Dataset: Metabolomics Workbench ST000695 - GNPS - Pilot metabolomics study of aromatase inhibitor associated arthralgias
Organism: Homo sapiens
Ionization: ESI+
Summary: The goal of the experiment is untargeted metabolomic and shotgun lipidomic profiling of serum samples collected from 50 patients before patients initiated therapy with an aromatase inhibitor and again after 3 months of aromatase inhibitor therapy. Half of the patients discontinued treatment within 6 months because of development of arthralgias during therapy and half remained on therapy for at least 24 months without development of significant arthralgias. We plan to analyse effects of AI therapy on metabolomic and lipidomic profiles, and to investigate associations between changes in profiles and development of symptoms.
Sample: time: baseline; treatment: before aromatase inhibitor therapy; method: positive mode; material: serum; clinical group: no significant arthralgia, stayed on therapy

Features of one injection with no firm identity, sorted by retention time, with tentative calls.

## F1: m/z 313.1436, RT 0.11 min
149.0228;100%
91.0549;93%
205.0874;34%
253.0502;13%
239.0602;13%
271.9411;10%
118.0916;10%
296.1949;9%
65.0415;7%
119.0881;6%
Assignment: [M+H]+ of C19H20O4; a weak lead is Benzyl butyl phthalate, CCCCOC(=O)c1ccccc1C(=O)OCc1ccccc1 or something close to it. This spectrum alone may not be enough to confirm it. (p = 0.54).
Fragment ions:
  m/z 91.0549 C7H7+
  m/z 149.0228 C8H5O3+
  m/z 205.0874 C12H13O3+
Ranked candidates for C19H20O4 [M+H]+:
  Benzyl butyl phthalate, CCCCOC(=O)c1ccccc1C(=O)OCc1ccccc1, p=0.54
  something else, p=0.46

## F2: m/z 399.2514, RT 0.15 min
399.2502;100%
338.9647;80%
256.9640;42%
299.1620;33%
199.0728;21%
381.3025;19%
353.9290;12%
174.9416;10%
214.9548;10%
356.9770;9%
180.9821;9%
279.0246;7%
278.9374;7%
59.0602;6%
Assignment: Composition C18H40O7P+; not identified further.

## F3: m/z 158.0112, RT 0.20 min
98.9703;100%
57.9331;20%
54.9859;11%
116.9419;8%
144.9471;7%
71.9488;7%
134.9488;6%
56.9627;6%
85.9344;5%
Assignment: Likely inorganic or metal-containing ion. (p = 0.80)

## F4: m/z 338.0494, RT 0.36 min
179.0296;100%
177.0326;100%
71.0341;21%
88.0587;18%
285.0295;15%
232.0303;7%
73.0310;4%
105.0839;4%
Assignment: Unassigned.

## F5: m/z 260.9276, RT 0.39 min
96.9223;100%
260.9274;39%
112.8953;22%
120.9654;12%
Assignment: Likely inorganic or metal-containing ion. (p = 0.80)

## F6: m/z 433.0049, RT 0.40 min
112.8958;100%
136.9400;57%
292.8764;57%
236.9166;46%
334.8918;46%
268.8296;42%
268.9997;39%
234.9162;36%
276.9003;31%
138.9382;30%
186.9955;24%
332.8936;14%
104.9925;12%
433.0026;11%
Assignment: Likely inorganic or metal-containing ion. (p = 0.80)

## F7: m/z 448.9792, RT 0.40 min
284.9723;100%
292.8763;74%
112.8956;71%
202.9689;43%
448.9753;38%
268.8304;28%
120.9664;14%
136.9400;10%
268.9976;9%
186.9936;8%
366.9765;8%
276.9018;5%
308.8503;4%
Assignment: Likely inorganic or metal-containing ion. (p = 0.80)

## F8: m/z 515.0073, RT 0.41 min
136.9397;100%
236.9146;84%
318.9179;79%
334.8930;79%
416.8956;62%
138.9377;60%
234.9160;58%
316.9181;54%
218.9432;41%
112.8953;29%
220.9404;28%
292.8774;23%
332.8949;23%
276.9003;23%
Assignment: Likely inorganic or metal-containing ion. (p = 0.80)

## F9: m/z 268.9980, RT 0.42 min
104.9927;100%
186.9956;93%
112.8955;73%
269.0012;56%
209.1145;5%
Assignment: Probably not a sample metabolite as such: salt cluster ion, C6H9O6Na4+. (p = 0.97)

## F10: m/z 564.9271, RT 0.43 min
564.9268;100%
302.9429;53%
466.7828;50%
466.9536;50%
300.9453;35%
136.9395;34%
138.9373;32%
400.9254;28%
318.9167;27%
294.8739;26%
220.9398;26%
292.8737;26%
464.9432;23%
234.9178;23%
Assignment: Likely inorganic or metal-containing ion. (p = 0.80)

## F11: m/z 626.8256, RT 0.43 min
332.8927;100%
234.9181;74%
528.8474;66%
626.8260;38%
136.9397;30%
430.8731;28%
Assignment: Likely inorganic or metal-containing ion. (p = 0.80)

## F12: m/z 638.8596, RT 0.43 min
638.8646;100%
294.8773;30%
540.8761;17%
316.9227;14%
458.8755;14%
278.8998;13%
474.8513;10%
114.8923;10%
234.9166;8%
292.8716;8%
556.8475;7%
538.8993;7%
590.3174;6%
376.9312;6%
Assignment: Likely inorganic or metal-containing ion. (p = 0.80)

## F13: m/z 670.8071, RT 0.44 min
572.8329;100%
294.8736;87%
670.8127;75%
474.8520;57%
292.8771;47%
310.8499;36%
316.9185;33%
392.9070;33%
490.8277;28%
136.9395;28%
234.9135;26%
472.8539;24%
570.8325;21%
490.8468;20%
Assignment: Likely inorganic or metal-containing ion. (p = 0.80)

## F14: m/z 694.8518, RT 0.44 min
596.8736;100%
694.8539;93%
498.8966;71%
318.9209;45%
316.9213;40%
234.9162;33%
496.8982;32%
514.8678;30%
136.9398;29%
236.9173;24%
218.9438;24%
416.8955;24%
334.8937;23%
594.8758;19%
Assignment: Likely inorganic or metal-containing ion. (p = 0.80)

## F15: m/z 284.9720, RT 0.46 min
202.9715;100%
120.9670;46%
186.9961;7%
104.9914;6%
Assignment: Likely inorganic or metal-containing ion. (p = 0.80)

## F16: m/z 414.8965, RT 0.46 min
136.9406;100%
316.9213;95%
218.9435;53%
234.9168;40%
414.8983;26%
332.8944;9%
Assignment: Likely inorganic or metal-containing ion. (p = 0.80)

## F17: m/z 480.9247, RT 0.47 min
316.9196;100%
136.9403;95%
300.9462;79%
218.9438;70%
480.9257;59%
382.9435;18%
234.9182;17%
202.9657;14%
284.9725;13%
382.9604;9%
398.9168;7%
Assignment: Likely inorganic or metal-containing ion. (p = 0.80)

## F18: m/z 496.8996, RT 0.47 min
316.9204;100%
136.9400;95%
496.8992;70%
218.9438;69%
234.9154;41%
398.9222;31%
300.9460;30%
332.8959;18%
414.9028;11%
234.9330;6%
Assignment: Likely inorganic or metal-containing ion. (p = 0.80)

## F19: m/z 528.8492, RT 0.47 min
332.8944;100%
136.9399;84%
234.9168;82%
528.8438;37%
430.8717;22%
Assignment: Likely inorganic or metal-containing ion. (p = 0.80)

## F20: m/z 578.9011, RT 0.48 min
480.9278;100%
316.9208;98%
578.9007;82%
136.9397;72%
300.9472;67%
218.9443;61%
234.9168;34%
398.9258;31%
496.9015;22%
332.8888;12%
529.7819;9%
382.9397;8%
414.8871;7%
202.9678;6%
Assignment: Likely inorganic or metal-containing ion. (p = 0.80)

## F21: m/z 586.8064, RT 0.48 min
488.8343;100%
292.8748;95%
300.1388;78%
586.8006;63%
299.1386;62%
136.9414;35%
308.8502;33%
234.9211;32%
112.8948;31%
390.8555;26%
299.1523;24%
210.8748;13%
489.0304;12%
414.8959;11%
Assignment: Likely inorganic or metal-containing ion. (p = 0.80)

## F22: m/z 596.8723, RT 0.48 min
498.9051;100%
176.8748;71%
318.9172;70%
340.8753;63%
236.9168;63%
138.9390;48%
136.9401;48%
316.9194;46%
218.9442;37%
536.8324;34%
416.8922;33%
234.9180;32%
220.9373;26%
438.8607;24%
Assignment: Likely inorganic or metal-containing ion. (p = 0.80)

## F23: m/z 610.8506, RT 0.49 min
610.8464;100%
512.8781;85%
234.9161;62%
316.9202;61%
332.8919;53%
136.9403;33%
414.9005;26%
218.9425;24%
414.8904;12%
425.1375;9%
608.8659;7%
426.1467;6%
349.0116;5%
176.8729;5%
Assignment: Likely inorganic or metal-containing ion. (p = 0.80)

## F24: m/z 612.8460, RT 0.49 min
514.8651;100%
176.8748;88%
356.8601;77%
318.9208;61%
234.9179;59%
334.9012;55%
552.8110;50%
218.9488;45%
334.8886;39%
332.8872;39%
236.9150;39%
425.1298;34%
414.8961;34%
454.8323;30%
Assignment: Likely inorganic or metal-containing ion. (p = 0.80)

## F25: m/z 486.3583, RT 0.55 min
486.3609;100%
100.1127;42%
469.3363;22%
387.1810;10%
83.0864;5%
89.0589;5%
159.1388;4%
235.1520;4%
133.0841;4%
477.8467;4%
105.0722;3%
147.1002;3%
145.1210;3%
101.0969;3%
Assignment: Small ions: 101.0969 C6H13O+, 100.1127 C6H14N+, 89.0589 C4H9O2+, 83.0864 C6H11+.

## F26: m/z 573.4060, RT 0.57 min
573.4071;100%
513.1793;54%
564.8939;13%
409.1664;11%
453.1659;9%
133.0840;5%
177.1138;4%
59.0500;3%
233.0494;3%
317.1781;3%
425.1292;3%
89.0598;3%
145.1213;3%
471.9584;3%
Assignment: Small ions: 89.0598 C4H9O2+, 59.0500 C3H7O+.

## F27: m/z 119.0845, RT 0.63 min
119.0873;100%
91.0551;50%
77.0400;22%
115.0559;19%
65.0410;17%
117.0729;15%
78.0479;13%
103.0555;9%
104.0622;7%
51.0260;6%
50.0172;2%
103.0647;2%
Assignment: Small ions: 91.0551 C7H7+.

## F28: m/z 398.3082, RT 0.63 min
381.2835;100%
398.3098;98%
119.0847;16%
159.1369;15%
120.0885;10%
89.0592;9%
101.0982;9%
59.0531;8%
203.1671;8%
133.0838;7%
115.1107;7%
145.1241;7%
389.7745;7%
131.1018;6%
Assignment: Precursor loses NH3 to 381.2835. Small ions: 89.0592 C4H9O2+.

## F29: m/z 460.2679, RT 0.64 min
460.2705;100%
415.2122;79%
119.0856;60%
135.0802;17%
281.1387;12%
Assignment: Ion formula probably C26H38NO6+. (p = 0.59).
Fragment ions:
  m/z 119.0856 C9H11+
  m/z 135.0802 C9H11O+
  m/z 281.1387 C15H21O5+
  m/z 415.2122 C24H31O6+
  m/z 460.2705 C26H38NO6+ (precursor)
